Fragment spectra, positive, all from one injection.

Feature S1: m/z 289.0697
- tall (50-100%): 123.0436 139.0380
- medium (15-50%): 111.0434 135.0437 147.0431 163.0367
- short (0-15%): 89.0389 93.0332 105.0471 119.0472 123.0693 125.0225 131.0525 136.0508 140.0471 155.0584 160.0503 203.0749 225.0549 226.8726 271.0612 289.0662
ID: Ion formula C15H13O6+; adduct and structure open. A better scan would help confirm this. Confidence 0.98. Eluted at 311 s.
Assigned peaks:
  89.0389 C7H5+
  93.0332 C6H5O+
  111.0434 C6H7O2+
  123.0436 C7H7O2+
  125.0225 C6H5O3+
  135.0437 C8H7O2+
  139.0380 C7H7O3+
  140.0471 C7H8O3+•
  147.0431 C9H7O2+
  225.0549 C14H9O3+ (CH2O2 + H2O lost)
Possible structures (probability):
  Epigallocatechin, Oc1cc(O)c2c(c1)OC(c1cc(O)c(O)c(O)c1)C(O)C2 as [M+H-H2O]+, p=30%
  Oc1ccc2c(c1)OC1c3c(O)cc(O)cc3OC2C1O as [M+H]+, p=5%
  O=C1Cc2c(O)cc(O)cc2OC1c1ccc(O)c(O)c1 as [M+H]+, p=5%
  not listed, p=60%

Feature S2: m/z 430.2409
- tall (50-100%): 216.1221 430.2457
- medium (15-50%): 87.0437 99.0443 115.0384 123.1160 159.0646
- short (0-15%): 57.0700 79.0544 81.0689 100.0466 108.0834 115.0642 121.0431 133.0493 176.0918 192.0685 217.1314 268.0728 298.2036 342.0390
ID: [M+H]+ of C21H35NO8, probably COC(=O)CCC(=O)OCCN1C(C)(C)CC(OC(=O)CCC(=O)OC)CC1(C)C. Confidence 0.74. Eluted at 399 s.
Assigned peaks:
  57.0700 C4H9+
  79.0544 C6H7+
  81.0689 C6H9+
  87.0437 C4H7O2+ (piece *CCC(=O)OC)
  99.0443 C5H7O2+
  115.0384 C5H7O3+ (piece *C(=O)CCC(=O)OC)
  123.1160 C9H15+
  133.0493 C5H9O4+ (piece *OC(=O)CCC(=O)OC)
  159.0646 C7H11O4+ (piece *CCOC(=O)CCC(=O)OC)
  176.0918 C7H14NO4+
  216.1221 C10H18NO4+
  430.2457 C21H36NO8+ (precursor)
Possible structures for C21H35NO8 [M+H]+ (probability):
  COC(=O)CCC(=O)OCCN1C(C)(C)CC(OC(=O)CCC(=O)OC)CC1(C)C, p=74%
  not listed, p=26%

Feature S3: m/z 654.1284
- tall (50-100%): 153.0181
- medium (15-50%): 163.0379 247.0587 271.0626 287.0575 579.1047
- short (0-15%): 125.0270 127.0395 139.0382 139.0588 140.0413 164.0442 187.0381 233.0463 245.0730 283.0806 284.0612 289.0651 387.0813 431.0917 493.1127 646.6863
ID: Tentative composition C27H28NO18+. Confidence 0.86. Eluted at 408 s.
Assigned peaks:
  127.0395 C6H7O3+
  139.0382 C7H7O3+
  153.0181 C7H5O4+
  163.0379 C9H7O3+
  187.0381 C11H7O3+
  283.0806 C13H15O7+
  284.0612 C8H14NO10+
  431.0917 C13H21NO15+•
  493.1127 C26H21O10+
  579.1047 C21H25NO18+•

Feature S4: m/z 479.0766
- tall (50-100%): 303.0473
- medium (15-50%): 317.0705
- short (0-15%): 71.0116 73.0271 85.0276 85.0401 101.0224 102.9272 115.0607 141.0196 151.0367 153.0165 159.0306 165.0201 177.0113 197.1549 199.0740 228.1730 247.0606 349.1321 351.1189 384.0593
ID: Losses from the precursor: C6H8O6 to 303.0473. Small ions: 85.0401 C3H5N2O+, 85.0276 C4H5O2+. No formula scored well. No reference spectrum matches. Eluted at 502 s.

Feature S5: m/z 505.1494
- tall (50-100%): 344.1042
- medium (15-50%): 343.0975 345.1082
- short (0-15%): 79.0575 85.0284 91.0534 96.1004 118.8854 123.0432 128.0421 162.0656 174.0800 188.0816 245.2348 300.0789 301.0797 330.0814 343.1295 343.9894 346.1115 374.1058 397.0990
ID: Losses from the precursor: C6H10O5 to 343.0975. Small ions: 91.0534 C7H7+, 85.0284 C4H5O2+. Candidate ion formulas, none certain: C24H24F3N4O3S+ (84% of fragment height). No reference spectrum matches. Eluted at 634 s.

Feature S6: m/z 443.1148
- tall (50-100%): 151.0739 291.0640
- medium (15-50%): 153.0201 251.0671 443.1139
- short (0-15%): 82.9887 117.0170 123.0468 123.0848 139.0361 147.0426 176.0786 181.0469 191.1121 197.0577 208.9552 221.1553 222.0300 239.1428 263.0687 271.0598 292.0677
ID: No formula scored well. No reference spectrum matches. Eluted at 665 s.

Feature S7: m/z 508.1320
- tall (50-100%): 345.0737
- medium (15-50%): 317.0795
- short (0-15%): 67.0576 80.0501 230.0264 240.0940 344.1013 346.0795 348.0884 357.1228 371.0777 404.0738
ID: No formula scored well. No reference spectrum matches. Eluted at 842 s.

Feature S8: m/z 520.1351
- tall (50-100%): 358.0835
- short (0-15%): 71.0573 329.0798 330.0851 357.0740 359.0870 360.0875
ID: Losses from the precursor: C6H10O5 to 358.0835. Candidate ion formulas, none certain: C24H27NO10P+ (83% of fragment height). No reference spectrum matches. Eluted at 999 s.

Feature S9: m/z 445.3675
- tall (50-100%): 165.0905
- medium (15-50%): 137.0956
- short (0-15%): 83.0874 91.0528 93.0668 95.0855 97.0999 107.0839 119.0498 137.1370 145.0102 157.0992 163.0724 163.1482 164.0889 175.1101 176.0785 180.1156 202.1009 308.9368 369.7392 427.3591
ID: Tentative composition C29H49O3+. Eluted at 1170 s.

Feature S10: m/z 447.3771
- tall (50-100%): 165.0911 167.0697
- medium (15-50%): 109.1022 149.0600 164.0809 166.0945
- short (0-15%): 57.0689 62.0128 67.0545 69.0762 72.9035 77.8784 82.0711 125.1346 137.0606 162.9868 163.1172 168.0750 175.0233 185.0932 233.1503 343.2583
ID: Small ions: 67.0545 C5H7+. Candidate ion formulas, none certain: C24H51N2O5+ (41% of fragment height). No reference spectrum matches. Eluted at 1191 s.

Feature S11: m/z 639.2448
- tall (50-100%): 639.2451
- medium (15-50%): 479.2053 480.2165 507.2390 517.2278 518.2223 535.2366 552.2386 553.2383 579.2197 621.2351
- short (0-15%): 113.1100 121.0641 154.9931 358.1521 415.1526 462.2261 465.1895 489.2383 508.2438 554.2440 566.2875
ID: Tentative composition C35H35N4O8+. A better scan would help confirm this. Eluted at 1319 s.

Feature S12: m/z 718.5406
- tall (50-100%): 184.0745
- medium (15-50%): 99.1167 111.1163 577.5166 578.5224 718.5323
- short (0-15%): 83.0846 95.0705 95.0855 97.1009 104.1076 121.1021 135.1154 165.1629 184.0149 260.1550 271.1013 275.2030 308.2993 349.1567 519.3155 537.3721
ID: Small ions: 165.1629 C12H21+, 111.1163 C8H15+, 104.1076 C5H14NO+, 99.1167 C7H15+, 97.1009 C7H13+, 95.0855 C7H11+. No formula scored well. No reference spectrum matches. Eluted at 1389 s.

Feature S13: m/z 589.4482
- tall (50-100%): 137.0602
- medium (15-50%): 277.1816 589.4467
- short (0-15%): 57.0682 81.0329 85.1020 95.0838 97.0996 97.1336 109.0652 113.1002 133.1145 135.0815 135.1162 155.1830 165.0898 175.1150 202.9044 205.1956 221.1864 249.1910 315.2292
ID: Small ions: 137.0602 C8H9O2+, 135.1162 C10H15+, 109.0652 C7H9O+. No formula scored well. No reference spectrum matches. Eluted at 1419 s.

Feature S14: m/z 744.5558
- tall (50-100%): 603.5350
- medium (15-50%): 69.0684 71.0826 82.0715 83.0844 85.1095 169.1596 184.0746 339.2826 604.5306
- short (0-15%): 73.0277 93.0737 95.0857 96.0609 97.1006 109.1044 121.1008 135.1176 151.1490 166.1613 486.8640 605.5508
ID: Small ions: 121.1008 C9H13+, 97.1006 C7H13+, 95.0857 C7H11+, 73.0277 C3H5O2+. No formula scored well. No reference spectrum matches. Eluted at 1506 s.

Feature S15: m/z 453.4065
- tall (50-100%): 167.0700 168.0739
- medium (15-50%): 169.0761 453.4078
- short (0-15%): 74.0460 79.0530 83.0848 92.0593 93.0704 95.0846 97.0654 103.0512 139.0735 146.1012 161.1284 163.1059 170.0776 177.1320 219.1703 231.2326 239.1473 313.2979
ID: Small ions: 161.1284 C7H17N2O2+, 97.0654 C6H9O+, 93.0704 C7H9+, 83.0848 C6H11+. No formula scored well. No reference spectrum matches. Eluted at 1533 s.

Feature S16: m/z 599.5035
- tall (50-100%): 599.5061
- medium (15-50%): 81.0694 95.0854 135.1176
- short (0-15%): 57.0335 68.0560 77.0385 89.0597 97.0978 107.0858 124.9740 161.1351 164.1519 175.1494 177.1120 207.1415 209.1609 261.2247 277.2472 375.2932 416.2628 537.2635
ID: Tentative composition C39H67O4+. Another ion of the same compound would help confirm this. Eluted at 1547 s.

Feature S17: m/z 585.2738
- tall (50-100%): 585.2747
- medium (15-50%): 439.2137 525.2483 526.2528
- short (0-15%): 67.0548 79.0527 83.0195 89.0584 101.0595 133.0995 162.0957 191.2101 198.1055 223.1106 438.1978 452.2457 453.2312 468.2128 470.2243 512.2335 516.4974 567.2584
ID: Small ions: 101.0595 C5H9O2+, 67.0548 C5H7+. No formula scored well. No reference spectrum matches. Eluted at 1570 s.

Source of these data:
MS platform: Bruker Daltonics maXis series
Study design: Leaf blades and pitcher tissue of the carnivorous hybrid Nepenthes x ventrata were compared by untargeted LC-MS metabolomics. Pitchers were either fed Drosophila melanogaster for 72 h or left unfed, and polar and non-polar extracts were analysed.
Sample: method: concentrated injection, positive mode; run type: pooled QC
Study: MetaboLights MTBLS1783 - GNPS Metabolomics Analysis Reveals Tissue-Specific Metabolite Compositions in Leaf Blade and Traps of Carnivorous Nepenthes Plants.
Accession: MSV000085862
